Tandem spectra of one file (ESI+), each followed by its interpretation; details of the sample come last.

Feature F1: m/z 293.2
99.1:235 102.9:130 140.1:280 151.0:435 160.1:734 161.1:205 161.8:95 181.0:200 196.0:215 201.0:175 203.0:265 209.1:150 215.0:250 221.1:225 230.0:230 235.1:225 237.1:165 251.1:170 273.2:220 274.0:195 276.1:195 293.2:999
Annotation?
[M+H]+ of C14H32N2O4, probably Edetol, CC(O)CN(CCN(CC(C)O)CC(C)O)CC(C)O. RT 2.9 min.

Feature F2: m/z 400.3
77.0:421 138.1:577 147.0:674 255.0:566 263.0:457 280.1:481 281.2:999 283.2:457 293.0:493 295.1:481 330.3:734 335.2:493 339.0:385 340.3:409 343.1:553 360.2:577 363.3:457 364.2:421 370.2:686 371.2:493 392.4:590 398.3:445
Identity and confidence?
Best ion formula, uncertain: C23H46NO4+. A better scan would help confirm this. RT 5.8 min.

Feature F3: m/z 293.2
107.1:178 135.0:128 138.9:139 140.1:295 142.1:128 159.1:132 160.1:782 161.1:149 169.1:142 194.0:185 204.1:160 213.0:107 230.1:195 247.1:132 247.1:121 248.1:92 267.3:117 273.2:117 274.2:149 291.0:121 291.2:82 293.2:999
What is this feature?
[M+H]+ of C14H32N2O4; a weak lead is Edetol, CC(O)CN(CCN(CC(C)O)CC(C)O)CC(C)O or something close to it. RT 3.6 min.

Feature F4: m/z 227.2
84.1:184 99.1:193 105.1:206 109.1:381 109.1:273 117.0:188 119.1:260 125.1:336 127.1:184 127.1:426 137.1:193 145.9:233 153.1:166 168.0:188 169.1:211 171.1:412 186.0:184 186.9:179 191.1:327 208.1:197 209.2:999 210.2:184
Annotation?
Best ion formula, uncertain: C13H23O3+. RT 3.1 min.

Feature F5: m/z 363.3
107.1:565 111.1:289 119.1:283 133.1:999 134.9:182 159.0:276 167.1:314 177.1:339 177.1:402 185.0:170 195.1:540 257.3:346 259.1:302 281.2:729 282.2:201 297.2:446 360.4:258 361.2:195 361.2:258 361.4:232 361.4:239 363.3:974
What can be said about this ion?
Best ion formula, uncertain: C20H43O5+. A better scan would help confirm this. RT 6.9 min.

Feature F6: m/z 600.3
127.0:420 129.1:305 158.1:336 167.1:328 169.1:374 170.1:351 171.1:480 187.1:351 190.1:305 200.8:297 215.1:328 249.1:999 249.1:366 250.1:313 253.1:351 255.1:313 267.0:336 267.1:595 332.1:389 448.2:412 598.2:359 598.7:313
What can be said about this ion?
Best ion formula, uncertain: C28H42NO13+. Estimated probability 0.56. RT 2.8 min.

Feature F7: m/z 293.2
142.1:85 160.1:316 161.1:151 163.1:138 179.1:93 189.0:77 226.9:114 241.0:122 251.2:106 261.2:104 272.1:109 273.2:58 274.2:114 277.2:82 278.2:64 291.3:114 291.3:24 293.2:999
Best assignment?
[M+H]+ of C14H32N2O4, probably Edetol, CC(O)CN(CCN(CC(C)O)CC(C)O)CC(C)O. RT 4.8 min.

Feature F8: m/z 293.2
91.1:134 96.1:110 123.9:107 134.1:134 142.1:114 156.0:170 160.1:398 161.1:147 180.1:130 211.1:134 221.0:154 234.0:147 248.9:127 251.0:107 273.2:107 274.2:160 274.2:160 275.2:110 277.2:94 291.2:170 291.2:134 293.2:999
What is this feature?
Best ion formula, uncertain: C14H33N2O4+. RT 4.3 min.

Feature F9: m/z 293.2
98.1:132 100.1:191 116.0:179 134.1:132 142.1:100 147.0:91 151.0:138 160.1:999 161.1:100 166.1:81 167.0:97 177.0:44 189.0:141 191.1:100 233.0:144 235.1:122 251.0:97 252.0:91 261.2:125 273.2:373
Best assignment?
Best ion formula, uncertain: C14H33N2O4+. A better scan would help confirm this. RT 1.0 min.

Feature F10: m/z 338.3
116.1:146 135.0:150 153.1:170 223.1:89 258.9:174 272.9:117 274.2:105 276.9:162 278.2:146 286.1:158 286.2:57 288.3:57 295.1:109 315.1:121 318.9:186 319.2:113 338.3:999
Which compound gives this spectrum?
Best ion formula, uncertain: C18H37NNaO3+. Another ion of the same compound would help confirm this. RT 4.9 min.

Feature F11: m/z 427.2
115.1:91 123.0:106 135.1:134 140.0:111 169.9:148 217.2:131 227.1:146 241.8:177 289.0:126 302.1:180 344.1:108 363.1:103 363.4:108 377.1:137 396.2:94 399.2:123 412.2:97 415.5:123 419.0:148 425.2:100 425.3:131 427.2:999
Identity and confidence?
Composition C20H36NaO8+; not identified further. Another ion of the same compound would help confirm this. RT 4.2 min.

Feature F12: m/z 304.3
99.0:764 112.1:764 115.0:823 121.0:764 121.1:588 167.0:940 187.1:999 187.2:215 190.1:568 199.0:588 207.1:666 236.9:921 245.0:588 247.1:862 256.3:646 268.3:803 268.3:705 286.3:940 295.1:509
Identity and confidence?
Best ion formula, uncertain: C17H38NO3+. A better scan would help confirm this. RT 5.1 min.

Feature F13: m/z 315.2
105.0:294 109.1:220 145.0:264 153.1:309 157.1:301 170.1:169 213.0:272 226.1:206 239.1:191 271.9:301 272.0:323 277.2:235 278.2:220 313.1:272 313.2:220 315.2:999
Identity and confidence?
Best ion formula, uncertain: C14H32N2NaO4+. Another ion of the same compound would help confirm this. RT 4.7 min.

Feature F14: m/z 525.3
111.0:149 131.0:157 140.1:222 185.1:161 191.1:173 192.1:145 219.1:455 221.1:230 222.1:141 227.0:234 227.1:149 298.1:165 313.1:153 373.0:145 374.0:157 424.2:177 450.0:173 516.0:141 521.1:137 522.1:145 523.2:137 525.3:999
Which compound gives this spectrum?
Best ion formula, uncertain: C22H46NaO12+. Another ion of the same compound would help confirm this. RT 2.8 min.

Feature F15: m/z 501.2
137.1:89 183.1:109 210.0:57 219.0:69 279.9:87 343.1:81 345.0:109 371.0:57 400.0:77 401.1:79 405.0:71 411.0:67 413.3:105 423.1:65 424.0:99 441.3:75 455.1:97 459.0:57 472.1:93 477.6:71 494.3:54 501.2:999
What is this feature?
Best ion formula, uncertain: C20H30NaO13+. Another ion of the same compound would help confirm this. RT 2.1 min.

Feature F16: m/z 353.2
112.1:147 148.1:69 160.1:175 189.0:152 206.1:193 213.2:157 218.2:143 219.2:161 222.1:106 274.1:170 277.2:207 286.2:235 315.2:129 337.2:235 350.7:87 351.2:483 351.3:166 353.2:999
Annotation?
Best ion formula, uncertain: C20H33O5+. A better scan would help confirm this. RT 4.3 min.

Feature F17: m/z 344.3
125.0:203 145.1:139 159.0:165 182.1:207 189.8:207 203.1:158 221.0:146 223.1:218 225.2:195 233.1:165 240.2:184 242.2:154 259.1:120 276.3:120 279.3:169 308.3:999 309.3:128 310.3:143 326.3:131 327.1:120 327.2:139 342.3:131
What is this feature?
Composition C20H42NO3+; not identified further. A better scan would help confirm this. RT 5.5 min.

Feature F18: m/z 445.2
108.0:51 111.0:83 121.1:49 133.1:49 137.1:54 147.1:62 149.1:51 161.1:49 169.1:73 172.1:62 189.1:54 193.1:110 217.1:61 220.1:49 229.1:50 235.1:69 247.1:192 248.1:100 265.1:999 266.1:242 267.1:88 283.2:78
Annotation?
Ion C21H33O10+, likely [M+H]+ of C21H32O10; structure open. Estimated probability 0.81. RT 2.6 min.
Ranked candidates for C21H32O10 [M+H]+: dihydrophaseic acid 4-O-glucoside, CC(C=CC1(O)C2(C)COC1(C)CC(OC1OC(CO)C(O)C(O)C1O)C2)=CC(=O)O 0.36; other 0.64

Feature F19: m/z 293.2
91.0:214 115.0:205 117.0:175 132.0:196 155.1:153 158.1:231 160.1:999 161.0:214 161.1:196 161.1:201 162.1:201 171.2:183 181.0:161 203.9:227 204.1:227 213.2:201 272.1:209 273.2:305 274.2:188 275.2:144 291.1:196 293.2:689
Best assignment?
[M+H]+ of C14H32N2O4; best candidate, uncertain: Edetol, CC(O)CN(CCN(CC(C)O)CC(C)O)CC(C)O. RT 2.4 min.

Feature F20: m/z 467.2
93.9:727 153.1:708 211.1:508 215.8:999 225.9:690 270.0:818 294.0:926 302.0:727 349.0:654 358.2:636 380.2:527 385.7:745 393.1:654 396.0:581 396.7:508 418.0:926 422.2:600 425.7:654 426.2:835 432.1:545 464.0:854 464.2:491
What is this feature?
Composition C21H32NaO10+; not identified further. Another ion of the same compound would help confirm this. RT 2.6 min.

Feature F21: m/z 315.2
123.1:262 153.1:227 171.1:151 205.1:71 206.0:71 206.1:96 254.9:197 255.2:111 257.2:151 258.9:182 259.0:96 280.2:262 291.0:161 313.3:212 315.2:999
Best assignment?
Best ion formula, uncertain: C14H32N2NaO4+. Another ion of the same compound would help confirm this. RT 6.2 min.

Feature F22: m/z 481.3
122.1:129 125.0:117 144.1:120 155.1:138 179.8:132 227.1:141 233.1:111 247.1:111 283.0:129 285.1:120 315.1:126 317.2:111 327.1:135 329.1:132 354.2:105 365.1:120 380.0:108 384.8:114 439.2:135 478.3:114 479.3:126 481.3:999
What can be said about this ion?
Best ion formula, uncertain: C20H42NaO11+. Another ion of the same compound would help confirm this. RT 2.8 min.

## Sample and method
Source: Homo sapiens
Mass spectrometer: maXis
Clinical group: healthy
Extract: ethanol-water (1:1)
Method: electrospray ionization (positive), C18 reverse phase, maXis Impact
Material: skin swab
Data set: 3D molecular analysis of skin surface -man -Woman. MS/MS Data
